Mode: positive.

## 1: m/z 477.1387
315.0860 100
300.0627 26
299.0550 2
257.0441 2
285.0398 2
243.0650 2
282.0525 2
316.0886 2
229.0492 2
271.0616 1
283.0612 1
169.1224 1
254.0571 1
[M+H]+ of C23H24O11; probably cirsimarin, COc1cc2oc(-c3ccc(OC4OC(CO)C(O)C(O)C4O)cc3)cc(=O)c2c(O)c1OC or a near isomer. Class: Flavonoids. (p = 0.79). CE 27.5.
Assigned peaks: 315.0860: C17H15O6+ (C6H10O5 lost); 300.0627: C16H12O6+•

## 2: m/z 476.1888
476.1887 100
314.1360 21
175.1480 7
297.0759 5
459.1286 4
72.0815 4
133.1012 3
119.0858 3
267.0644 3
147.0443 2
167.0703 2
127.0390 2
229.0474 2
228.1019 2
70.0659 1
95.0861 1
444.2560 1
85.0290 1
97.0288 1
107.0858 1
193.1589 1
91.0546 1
Best ion formula, uncertain: C22H31NNaO9+. (p = 0.59). CE 27.5.
Assigned peaks: 476.1887: precursor; 314.1360: C16H21NNaO4+ (C6H10O5 lost); 229.0474: C11H10NaO4+; 228.1019: C14H14NO2+; 193.1589: C13H21O+; 175.1480: C13H19+; 167.0703: C9H11O3+; 147.0443: C9H7O2+; 133.1012: C10H13+; 127.0390: C6H7O3+; 119.0858: C9H11+; 107.0858: C8H11+; 97.0288: C5H5O2+; 95.0861: C7H11+; 91.0546: C7H7+; 85.0290: C4H5O2+; 72.0815: C4H10N+; 70.0659: C4H8N+

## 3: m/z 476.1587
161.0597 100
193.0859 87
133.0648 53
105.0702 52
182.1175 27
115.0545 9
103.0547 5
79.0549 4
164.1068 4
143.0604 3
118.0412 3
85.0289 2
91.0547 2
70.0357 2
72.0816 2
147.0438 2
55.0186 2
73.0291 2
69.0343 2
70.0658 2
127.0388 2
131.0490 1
Best ion formula, uncertain: C20H30NO10S+. (p = 0.69). CE 27.5.
Assigned peaks: 193.0859: C11H13O3+; 182.1175: C10H16NO2+; 161.0597: C10H9O2+; 133.0648: C9H9O+; 115.0545: C9H7+; 105.0702: C8H9+; 103.0547: C8H7+; 79.0549: C6H7+

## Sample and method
Species named by the depositors: Ormosia hosiei
Acquired on: Q Exactive
Study: Reference metabolome of Ormosia hosiei, several tissues, redundant spectra removed
